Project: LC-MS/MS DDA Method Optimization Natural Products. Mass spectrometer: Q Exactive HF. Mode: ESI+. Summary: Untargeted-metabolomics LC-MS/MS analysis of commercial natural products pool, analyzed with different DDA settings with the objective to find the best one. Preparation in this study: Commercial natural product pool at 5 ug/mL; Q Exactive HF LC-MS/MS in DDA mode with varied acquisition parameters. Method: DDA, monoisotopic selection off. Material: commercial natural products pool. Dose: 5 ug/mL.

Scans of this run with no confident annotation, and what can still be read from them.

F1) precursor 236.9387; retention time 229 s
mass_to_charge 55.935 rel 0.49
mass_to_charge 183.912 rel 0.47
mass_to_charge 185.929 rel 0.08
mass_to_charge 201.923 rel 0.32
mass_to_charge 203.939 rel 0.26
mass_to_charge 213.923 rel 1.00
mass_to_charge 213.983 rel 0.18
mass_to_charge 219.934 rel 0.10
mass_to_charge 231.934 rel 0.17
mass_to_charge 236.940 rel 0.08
Reads as inorganic or metal-containing ion. Estimated probability 0.80.

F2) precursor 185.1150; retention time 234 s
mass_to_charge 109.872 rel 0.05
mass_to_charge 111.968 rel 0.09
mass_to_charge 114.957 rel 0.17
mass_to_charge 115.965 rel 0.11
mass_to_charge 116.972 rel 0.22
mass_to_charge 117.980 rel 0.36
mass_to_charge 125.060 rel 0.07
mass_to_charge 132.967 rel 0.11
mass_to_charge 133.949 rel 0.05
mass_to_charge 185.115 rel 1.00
Reads as inorganic or metal-containing ion. Estimated probability 0.80.

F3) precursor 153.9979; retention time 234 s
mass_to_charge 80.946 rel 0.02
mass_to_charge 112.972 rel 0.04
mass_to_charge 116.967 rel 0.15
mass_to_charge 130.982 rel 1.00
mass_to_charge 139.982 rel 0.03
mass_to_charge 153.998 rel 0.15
Reads as inorganic or metal-containing ion. Estimated probability 0.80.

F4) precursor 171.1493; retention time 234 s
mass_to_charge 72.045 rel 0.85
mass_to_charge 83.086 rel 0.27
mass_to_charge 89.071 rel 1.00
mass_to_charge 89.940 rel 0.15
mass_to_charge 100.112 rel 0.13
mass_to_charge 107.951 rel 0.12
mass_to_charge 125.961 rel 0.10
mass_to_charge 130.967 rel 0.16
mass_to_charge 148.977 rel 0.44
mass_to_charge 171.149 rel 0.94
Ion C9H19N2O+, likely [M+H]+ of C9H18N2O; structure open. Estimated probability 0.87.
Candidates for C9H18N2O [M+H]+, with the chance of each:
- 3-Cyclohexyl-1,1-dimethylurea, CN(C)C(=O)NC1CCCCC1 (49%)
- other (51%)
Fragment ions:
- 72.045: C3H6NO+ (C6H13N lost)
- 83.086: C6H11+ (C3H8N2O lost)
- 89.071: C3H9N2O+ (C6H10 lost)
- 100.112: C6H14N+ (C3H5NO lost)
- 171.149: C9H19N2O+ precursor

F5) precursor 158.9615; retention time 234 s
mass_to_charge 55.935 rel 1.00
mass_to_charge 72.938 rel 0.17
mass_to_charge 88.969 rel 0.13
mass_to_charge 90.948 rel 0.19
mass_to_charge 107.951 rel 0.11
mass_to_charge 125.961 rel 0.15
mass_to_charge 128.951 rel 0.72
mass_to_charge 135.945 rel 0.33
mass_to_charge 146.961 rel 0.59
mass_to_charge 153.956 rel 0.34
Reads as inorganic or metal-containing ion. Estimated probability 0.80.

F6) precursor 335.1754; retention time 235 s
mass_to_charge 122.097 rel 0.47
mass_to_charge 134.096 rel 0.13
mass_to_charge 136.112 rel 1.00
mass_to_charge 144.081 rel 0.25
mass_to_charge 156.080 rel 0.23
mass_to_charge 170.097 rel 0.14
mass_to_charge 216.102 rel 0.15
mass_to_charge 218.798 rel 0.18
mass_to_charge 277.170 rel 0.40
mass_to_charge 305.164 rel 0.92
Tentative composition C21H23N2O2+. Estimated probability 0.75.
Candidates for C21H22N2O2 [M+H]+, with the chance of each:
- CC=C1CN2C3CC1C1(C=O)COC(c4c3n(C)c3ccccc43)C21 (26%)
- CC=C1CN2C3CC1C1(C=O)C(=O)C4(CC21)c1ccccc1N(C)C34 (4%)
- C=CC12C=CCN3CCC4(c5ccccc5N5C4C5(C(=O)OC)C1)C32 (3%)
- other (67%)
Fragment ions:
- 122.097: C8H12N+
- 134.096: C9H12N+
- 136.112: C9H14N+ (C12H9NO2 lost)
- 144.081: C10H10N+ (C11H13NO2 lost)
- 156.080: C11H10N+ (C10H13NO2 lost)
- 170.097: C12H12N+ (C9H11NO2 lost)
- 216.102: C13H14NO2+ (C8H9N lost)
- 277.170: C19H21N2+ (C2H2O2 lost)

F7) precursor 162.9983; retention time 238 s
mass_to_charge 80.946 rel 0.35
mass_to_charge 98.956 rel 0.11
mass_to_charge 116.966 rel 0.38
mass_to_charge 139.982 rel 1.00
Reads as inorganic or metal-containing ion. Estimated probability 0.80.

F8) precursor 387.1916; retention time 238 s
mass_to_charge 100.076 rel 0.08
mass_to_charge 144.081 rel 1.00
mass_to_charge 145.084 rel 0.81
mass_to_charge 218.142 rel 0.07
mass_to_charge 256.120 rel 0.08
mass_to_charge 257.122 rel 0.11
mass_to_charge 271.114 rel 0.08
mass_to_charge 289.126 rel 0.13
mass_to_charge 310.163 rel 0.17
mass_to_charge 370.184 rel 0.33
Composition C21H27N2O5+; not identified further. This scan alone may not settle the call.
